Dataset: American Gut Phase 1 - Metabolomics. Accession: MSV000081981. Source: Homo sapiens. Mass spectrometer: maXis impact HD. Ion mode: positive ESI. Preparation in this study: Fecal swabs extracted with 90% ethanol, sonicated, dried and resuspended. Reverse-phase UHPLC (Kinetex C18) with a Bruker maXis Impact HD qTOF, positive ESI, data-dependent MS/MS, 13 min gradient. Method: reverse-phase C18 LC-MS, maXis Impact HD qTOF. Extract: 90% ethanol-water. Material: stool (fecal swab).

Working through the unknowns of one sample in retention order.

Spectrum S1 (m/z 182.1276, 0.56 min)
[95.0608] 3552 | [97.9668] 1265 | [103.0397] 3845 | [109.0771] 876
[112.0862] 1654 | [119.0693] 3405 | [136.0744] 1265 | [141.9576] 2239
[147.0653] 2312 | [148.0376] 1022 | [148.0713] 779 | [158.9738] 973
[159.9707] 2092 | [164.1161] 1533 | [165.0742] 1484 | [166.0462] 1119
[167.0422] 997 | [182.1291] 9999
Best ion formula, uncertain: C9H16N3O+. This scan alone may not settle the call.

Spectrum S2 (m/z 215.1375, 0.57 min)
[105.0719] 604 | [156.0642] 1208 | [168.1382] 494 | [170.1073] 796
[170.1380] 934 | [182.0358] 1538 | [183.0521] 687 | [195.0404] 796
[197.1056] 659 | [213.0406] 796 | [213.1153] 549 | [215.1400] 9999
Best ion formula, uncertain: C10H19N2O3+. This scan alone may not settle the call.

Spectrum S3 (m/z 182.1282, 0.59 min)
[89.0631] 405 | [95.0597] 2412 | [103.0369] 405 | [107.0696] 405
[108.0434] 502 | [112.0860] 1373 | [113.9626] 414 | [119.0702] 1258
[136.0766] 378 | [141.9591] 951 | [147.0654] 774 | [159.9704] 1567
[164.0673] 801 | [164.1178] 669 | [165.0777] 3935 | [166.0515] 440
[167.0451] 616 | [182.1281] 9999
Best ion formula, uncertain: C9H16N3O+. This scan alone may not settle the call.

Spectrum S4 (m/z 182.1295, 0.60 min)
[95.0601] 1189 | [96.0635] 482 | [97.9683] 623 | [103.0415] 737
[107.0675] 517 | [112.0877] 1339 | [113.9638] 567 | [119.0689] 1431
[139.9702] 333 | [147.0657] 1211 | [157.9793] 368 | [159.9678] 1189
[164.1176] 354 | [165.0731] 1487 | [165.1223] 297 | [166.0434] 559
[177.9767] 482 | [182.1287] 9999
Best ion formula, uncertain: C9H16N3O+. This scan alone may not settle the call.

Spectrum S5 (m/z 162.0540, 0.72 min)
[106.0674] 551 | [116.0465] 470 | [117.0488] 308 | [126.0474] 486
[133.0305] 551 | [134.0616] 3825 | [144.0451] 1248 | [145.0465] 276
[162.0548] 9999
Best ion formula, uncertain: C9H8NO2+. This scan alone may not settle the call.

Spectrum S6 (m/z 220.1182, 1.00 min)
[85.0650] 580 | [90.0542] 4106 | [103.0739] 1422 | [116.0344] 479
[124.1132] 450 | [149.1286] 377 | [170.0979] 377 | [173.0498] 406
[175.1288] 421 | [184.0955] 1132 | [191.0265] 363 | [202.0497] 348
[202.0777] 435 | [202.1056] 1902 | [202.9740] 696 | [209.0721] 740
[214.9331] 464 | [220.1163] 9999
Tentatively pantothenic acid, CC(C)(CO)C(O)C(=O)NCCC(=O)O or a related isomer (C9H17NO5, [M+H]+).

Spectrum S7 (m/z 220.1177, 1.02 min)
[90.0546] 2473 C3H8NO2+ | [91.0600] 230 | [116.0341] 238 C4H6NO3+ from *C(=O)NCCC(=O)O | [124.0764] 690 C7H10NO+
[132.1031] 435 | [157.1065] 222 | [160.1017] 238 | [161.1310] 247
[172.9529] 230 | [174.0550] 279 | [184.0953] 1438 C9H14NO3+ | [185.0995] 214
[189.0406] 279 | [191.0255] 205 | [201.1219] 222 | [202.1069] 2030 C9H16NO4+
[203.1096] 222 | [220.1190] 9999 C9H18NO5+ precursor
Likely pantothenic acid, CC(C)(CO)C(O)C(=O)NCCC(=O)O (C9H17NO5, [M+H]+). Likely class: Organooxygen compounds. This scan alone may not settle the call. Confidence 0.86.
Possible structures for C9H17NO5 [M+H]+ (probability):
pantothenic acid, CC(C)(CO)C(O)C(=O)NCCC(=O)O: 0.86
not listed: 0.14

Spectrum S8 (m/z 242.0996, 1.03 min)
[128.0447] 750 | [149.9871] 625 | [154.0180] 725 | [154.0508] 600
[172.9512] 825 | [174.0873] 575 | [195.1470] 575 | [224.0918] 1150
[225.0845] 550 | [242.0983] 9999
Composition C9H17NNaO5+; not identified further. This ion alone may not settle the call.

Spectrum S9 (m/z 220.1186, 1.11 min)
[90.0550] 2710 C3H8NO2+ | [91.0510] 128 | [100.0711] 134 | [103.0758] 128 C5H11O2+ from *C(O)C(C)(C)CO
[116.0328] 536 | [142.0846] 285 | [148.0991] 190 | [160.0952] 240
[165.0561] 162 | [166.0770] 207 | [171.9319] 145 | [184.0976] 1201
[188.9858] 128 | [202.1075] 2727 C9H16NO4+ | [203.1132] 274 | [209.0614] 168
[218.2543] 140 | [220.1173] 9999 C9H18NO5+ precursor
Likely pantothenic acid, CC(C)(CO)C(O)C(=O)NCCC(=O)O (C9H17NO5, [M+H]+). Likely class: Organooxygen compounds. This scan alone may not settle the call. Confidence 0.86.
Possible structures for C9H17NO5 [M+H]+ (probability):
pantothenic acid, CC(C)(CO)C(O)C(=O)NCCC(=O)O: 0.86
not listed: 0.14

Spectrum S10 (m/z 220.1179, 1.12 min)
[82.9804] 147 | [85.0260] 157 | [87.0413] 162 | [90.0539] 3112 C3H8NO2+
[113.0591] 262 C6H9O2+ | [116.0347] 970 C4H6NO3+ from *C(=O)NCCC(=O)O | [124.0780] 377 | [126.0405] 199
[142.0842] 335 | [143.0914] 152 | [160.0934] 147 | [174.1124] 178 C8H16NO3+
[177.0159] 173 | [183.1077] 157 | [184.0952] 1132 | [202.1076] 1933 C9H16NO4+
[214.9321] 168 | [220.1186] 9999 C9H18NO5+ precursor
Likely pantothenic acid, CC(C)(CO)C(O)C(=O)NCCC(=O)O (C9H17NO5, [M+H]+). Likely class: Organooxygen compounds. This scan alone may not settle the call. Confidence 0.87.
Possible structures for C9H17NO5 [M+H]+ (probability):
pantothenic acid, CC(C)(CO)C(O)C(=O)NCCC(=O)O: 0.87
not listed: 0.13

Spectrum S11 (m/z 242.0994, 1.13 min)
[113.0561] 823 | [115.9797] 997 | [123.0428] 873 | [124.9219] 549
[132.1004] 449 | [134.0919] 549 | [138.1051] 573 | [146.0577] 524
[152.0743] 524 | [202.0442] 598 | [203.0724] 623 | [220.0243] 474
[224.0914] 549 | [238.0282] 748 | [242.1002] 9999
Composition C9H17NNaO5+; not identified further. This ion alone may not settle the call.

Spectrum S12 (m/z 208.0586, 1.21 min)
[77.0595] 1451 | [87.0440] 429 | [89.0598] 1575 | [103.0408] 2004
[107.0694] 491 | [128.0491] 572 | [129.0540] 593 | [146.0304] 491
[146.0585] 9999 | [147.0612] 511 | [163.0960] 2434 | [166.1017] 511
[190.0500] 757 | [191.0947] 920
By mass alone: 128.0491 C9H6N+, 89.0598 C4H9O2+, 77.0595 C3H9O2+. No confident formula. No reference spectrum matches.

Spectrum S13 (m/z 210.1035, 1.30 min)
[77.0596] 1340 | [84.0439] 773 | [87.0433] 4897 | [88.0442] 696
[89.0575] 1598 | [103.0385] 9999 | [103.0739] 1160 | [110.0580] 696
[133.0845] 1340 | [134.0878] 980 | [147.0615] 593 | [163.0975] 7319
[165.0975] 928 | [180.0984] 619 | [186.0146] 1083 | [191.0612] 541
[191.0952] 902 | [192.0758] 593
No confident formula. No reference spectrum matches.

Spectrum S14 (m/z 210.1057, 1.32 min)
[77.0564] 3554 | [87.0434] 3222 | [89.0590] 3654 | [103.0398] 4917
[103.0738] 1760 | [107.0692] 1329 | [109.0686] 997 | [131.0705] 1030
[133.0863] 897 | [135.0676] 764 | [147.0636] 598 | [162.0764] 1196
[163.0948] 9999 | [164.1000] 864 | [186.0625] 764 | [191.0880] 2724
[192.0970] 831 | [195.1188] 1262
By mass alone: 107.0692 C4H11O3+. No confident formula. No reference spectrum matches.

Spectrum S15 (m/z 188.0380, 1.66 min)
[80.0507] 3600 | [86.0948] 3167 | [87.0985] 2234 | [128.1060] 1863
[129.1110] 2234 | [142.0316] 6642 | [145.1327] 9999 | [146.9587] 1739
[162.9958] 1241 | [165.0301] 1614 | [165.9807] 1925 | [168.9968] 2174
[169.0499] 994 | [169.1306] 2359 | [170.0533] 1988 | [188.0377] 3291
Best ion formula, uncertain: C7H10NO3S+. This scan alone may not settle the call.

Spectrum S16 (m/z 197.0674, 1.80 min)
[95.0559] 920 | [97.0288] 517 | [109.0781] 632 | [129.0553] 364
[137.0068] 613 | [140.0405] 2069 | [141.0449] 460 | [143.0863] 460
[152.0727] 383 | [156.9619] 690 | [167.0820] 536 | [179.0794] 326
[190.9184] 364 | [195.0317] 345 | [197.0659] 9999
Composition C7H9N4O3+; not identified further. This scan alone may not settle the call.

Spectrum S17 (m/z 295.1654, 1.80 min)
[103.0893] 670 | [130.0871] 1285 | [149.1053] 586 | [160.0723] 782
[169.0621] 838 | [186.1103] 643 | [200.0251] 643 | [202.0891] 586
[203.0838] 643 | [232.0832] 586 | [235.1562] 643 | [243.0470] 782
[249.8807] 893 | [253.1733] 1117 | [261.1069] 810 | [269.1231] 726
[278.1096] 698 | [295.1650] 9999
Best ion formula, uncertain: C15H23N2O4+. This scan alone may not settle the call.

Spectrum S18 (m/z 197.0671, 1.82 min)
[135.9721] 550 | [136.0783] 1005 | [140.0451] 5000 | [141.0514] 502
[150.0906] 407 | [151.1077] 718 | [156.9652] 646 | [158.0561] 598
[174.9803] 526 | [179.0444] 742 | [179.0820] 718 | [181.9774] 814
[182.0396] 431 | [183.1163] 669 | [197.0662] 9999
C7H9N4O3+; most likely C7H8N4O3 as [M+H]+. No structure assigned.

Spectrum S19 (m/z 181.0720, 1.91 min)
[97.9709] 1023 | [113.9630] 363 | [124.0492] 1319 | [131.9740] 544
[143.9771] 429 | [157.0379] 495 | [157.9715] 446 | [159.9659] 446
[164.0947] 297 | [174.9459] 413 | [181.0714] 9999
Composition C7H9N4O2+; not identified further. This scan alone may not settle the call.

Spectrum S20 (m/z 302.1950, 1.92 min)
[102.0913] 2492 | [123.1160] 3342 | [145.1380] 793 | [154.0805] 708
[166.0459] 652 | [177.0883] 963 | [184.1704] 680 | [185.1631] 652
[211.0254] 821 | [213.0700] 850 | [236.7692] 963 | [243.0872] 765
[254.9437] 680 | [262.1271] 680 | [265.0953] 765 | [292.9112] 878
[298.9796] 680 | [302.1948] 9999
Best ion formula, uncertain: C15H28NO5+. This scan alone may not settle the call.

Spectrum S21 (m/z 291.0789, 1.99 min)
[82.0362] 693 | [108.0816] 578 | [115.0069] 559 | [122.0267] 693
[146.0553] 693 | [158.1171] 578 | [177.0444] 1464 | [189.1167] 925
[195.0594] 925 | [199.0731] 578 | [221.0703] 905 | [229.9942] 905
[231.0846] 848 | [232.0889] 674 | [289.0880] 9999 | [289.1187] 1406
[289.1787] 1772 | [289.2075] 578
By mass alone: 108.0816 C7H10N+. No confident formula. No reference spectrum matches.

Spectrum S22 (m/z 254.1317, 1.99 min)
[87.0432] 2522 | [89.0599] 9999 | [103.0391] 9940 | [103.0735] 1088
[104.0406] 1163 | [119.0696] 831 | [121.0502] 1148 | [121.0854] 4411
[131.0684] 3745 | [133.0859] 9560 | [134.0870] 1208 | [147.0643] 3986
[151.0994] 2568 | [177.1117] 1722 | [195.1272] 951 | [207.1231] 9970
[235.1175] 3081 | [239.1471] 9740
No confident formula. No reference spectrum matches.

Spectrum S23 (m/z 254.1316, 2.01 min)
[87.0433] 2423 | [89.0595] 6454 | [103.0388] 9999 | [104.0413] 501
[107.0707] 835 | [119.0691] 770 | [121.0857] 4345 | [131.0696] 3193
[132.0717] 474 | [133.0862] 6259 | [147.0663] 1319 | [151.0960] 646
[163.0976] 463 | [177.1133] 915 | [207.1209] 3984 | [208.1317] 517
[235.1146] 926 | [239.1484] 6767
By mass alone: 119.0691 C5H11O3+. No confident formula. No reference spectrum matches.

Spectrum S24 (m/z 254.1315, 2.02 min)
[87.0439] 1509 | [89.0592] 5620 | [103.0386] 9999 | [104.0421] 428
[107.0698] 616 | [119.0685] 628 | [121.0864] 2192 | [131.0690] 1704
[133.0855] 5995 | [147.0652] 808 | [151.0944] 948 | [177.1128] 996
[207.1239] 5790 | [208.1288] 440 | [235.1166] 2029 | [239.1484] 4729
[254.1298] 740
No confident formula. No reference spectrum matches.

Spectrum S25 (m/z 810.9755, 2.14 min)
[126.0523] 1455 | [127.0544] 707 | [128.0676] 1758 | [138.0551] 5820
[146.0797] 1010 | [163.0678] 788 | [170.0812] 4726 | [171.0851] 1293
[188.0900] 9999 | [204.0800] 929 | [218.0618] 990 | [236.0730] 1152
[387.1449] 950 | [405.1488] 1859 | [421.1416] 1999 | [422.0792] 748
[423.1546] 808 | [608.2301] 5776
By mass alone: 170.0812 C8H12NO3+, 138.0551 C7H8NO2+. No confident formula. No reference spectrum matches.
